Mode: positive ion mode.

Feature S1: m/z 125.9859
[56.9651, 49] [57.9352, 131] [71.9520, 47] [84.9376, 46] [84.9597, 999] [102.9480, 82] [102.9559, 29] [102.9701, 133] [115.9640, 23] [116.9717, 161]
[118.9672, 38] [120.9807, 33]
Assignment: Likely inorganic or metal-containing ion. tR 376 s.

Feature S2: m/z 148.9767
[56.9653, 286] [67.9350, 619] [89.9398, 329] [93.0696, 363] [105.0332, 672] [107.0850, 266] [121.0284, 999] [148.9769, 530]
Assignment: Reads as iron adduct ion (FeC2H7NO3+). This scan alone may not settle the call. tR 377 s.

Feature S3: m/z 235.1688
[57.0703, 277][C4H9+] [79.8824, 29] [84.9596, 140] [179.1069, 259][C11H15O2+ (C4H8 lost)] [196.9054, 54] [214.9158, 49] [220.8694, 40] [235.1687, 999][C15H23O2+ precursor]
Assignment: [M+H]+ of C15H22O2; best candidate, uncertain: 3,5-Ditert-butyl-4-hydroxybenzaldehyde, CC(C)(C)c1cc(C=O)cc(C(C)(C)C)c1O. tR 378 s.
Chance of each structure for C15H22O2 [M+H]+: 3,5-Ditert-butyl-4-hydroxybenzaldehyde, CC(C)(C)c1cc(C=O)cc(C(C)(C)C)c1O 61%; 3,5-Di-tert-butylsalicylaldehyde, CC(C)(C)c1cc(C=O)c(O)c(C(C)(C)C)c1 9%; not listed 30%

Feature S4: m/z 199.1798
[66.9229, 42] [72.0445, 54][C3H6NO+] [74.0966, 999][C4H12N+] [84.9599, 44] [91.0540, 72][C7H7+] [100.0755, 397][C5H10NO+ (C6H13N lost)] [115.9640, 58] [116.9618, 57] [117.9590, 597] [125.0028, 50]
[128.9505, 63] [133.9041, 47] [135.9698, 298] [199.1800, 283][C11H23N2O+ precursor]
Assignment: C11H23N2O+; most likely C11H22N2O as [M+H]+. No structure assigned. tR 378 s.
Chance of each structure for C11H22N2O [M+H]+: 3-cyclohexyl-1,1-diethylurea, CCN(CC)C(=O)NC1CCCCC1 49%; not listed 51%

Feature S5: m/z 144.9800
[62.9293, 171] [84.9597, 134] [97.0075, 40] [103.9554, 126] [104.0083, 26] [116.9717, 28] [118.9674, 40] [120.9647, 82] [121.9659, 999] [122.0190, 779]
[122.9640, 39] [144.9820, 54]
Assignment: Likely inorganic or metal-containing ion. tR 378 s.

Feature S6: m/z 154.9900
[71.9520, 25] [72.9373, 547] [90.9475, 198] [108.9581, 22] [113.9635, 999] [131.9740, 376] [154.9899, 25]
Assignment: Likely inorganic or metal-containing ion. tR 380 s.

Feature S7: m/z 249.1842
[57.0701, 252][C4H9+] [57.9350, 37] [60.0895, 34] [84.9596, 56] [137.0595, 82][C8H9O2+] [158.0920, 34] [167.0112, 40] [193.1216, 844][C12H17O2+ (C4H8 lost)] [194.1764, 41] [203.8807, 54]
[226.9540, 71] [239.1552, 36] [249.1843, 999][C16H25O2+ precursor]
Assignment: [M+H]+ of C16H24O2; best candidate, uncertain: 3',5'-Bis(tert-butyl)-4'-hydroxyacetophenone, CC(=O)c1cc(C(C)(C)C)c(O)c(C(C)(C)C)c1. This scan alone may not settle the call. tR 381 s.
Chance of each structure for C16H24O2 [M+H]+: 3',5'-Bis(tert-butyl)-4'-hydroxyacetophenone, CC(=O)c1cc(C(C)(C)C)c(O)c(C(C)(C)C)c1 53%; not listed 47%

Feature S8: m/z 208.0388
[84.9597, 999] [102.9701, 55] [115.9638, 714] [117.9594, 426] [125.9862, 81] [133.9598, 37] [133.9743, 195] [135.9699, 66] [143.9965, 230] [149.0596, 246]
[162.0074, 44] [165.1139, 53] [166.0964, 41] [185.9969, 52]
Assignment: Likely inorganic or metal-containing ion. tR 381 s.

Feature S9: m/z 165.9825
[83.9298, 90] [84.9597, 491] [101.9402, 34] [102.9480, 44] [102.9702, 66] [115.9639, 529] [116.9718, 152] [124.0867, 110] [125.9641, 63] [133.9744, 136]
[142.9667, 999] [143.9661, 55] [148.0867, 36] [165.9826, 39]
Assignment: Likely inorganic or metal-containing ion. tR 382 s.

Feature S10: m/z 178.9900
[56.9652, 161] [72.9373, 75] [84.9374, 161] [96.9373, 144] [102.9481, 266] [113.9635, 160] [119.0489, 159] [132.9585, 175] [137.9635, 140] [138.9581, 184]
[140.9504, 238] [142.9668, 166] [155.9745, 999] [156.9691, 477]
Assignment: Likely inorganic or metal-containing ion. tR 383 s.

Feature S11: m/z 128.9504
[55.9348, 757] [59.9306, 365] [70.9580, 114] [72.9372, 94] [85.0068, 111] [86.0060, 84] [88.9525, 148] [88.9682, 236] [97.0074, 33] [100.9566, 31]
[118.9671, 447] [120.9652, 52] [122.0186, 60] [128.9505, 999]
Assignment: Likely inorganic or metal-containing ion. tR 383 s.

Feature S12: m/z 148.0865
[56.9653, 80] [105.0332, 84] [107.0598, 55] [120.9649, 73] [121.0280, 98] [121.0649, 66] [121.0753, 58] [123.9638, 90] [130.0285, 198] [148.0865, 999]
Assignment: Tentative composition C8H10N3+. tR 384 s.

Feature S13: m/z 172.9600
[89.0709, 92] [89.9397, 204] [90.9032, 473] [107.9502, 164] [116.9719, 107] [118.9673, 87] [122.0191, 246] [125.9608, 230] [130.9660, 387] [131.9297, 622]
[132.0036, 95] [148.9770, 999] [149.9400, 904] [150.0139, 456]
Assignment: Likely inorganic or metal-containing ion. tR 388 s.

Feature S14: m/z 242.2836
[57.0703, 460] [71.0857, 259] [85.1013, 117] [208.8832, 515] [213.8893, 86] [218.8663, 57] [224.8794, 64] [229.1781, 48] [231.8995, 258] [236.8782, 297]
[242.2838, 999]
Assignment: The ion is C16H36N+. tR 390 s.

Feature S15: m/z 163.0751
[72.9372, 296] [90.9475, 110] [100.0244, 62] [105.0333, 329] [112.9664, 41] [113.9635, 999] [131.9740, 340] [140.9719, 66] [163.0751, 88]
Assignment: The ion is C10H11O2+. Some main peaks are unassigned, so the spectrum may be mixed. tR 391 s.

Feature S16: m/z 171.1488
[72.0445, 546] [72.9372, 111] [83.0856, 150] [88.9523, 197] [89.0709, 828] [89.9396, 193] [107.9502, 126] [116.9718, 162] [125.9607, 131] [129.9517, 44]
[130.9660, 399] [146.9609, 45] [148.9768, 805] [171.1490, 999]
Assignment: [M+H]+ of C9H18N2O; best candidate, uncertain: 3-Cyclohexyl-1,1-dimethylurea, CN(C)C(=O)NC1CCCCC1. tR 395 s.

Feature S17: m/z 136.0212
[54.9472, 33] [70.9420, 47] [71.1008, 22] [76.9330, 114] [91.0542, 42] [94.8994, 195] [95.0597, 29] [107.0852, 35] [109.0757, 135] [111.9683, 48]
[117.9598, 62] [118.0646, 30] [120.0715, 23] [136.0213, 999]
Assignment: Likely inorganic or metal-containing ion. This scan alone may not settle the call. tR 395 s.

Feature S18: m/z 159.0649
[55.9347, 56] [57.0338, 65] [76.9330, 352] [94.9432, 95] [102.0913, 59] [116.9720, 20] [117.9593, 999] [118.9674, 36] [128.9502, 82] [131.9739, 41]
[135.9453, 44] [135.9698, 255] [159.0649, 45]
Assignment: Likely inorganic or metal-containing ion. tR 396 s.

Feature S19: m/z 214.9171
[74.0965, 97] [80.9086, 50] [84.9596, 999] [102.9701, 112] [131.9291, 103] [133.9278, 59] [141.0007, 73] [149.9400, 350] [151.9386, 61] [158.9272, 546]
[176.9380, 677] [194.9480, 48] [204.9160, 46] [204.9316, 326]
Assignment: Likely inorganic or metal-containing ion. tR 398 s.

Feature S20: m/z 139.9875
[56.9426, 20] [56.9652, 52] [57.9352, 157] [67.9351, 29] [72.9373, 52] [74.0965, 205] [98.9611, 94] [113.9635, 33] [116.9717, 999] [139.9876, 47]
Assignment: Likely inorganic or metal-containing ion. This scan alone may not settle the call. tR 399 s.

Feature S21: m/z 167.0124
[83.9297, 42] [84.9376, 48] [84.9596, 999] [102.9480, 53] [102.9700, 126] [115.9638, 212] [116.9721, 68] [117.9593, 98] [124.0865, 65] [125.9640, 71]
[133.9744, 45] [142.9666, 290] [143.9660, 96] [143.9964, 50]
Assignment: Likely inorganic or metal-containing ion. tR 399 s.

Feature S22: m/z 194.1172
[58.0655, 174][C3H8N+] [71.9520, 30] [107.0490, 22] [111.9680, 46] [112.9780, 23] [130.9662, 26] [135.0437, 622][C8H7O2+ (C3H9N lost)] [136.0468, 28] [148.9767, 42] [194.1171, 999][C11H16NO2+ precursor]
Assignment: C11H16NO2+; most likely C11H16NO2 as [M]+. No structure assigned. tR 400 s.
Chance of each structure for C11H16NO2 [M]+: (4-carboxyphenyl)methyl-trimethylazanium, C[N+](C)(C)Cc1ccc(C(=O)O)cc1 48%; (3-carboxyphenyl)methyl-trimethylazanium, C[N+](C)(C)Cc1cccc(C(=O)O)c1 3%; not listed 49%

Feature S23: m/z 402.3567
[57.0704, 27] [60.9600, 24] [64.9776, 23] [166.8521, 26] [283.2624, 999][C18H35O2+] [284.2666, 126] [386.2241, 26] [402.3584, 287][C23H48NO4+ precursor]
Assignment: Tentative composition C23H48NO4+. tR 400 s.
Chance of each structure for C23H48NO4 [M]+: 2-hexadecanoyloxyethyl-bis(2-hydroxyethyl)-methylazanium, CCCCCCCCCCCCCCCC(=O)OCC[N+](C)(CCO)CCO 30%; not listed 70%

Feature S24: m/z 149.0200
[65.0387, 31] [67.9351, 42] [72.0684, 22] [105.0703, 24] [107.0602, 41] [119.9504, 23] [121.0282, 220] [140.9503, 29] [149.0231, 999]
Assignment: Likely inorganic or metal-containing ion. This scan alone may not settle the call. tR 401 s.

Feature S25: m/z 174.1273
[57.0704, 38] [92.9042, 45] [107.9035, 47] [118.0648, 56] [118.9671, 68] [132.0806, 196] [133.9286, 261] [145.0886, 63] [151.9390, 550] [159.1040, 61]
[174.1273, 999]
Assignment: The ion is C12H16N+. tR 404 s.

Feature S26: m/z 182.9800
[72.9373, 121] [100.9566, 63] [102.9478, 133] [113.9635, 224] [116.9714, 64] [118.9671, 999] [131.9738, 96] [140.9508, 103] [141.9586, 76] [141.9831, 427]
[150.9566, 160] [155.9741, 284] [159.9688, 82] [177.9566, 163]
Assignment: Likely inorganic or metal-containing ion. tR 404 s.

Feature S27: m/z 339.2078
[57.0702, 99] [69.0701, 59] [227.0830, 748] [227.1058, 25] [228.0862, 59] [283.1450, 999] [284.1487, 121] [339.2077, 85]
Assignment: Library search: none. Tentative formulas, best first: C19H32O3P+ 0.38; C24H28Na+ 0.13; C20H32ClO2+ 0.08. Losses from the precursor: C4H8 to 283.1450. tR 405 s.

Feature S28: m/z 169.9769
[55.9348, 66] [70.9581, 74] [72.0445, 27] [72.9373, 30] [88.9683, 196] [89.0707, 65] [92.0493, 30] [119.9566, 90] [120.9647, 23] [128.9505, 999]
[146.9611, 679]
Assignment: Likely inorganic or metal-containing ion. tR 405 s.

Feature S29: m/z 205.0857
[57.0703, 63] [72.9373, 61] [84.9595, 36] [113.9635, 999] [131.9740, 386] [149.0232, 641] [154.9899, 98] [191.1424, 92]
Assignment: The ion is C12H13O3+. Some main peaks are unassigned, so the spectrum may be mixed. tR 406 s.

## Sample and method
Mass spectrometer: Q Exactive
Study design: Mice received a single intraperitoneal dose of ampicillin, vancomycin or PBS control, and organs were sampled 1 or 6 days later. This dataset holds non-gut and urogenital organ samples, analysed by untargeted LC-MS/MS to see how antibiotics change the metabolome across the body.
Sample: run type: blank
Project: ABX 3D Mouse Plates 22-28
Keywords: 3DMouse
Repository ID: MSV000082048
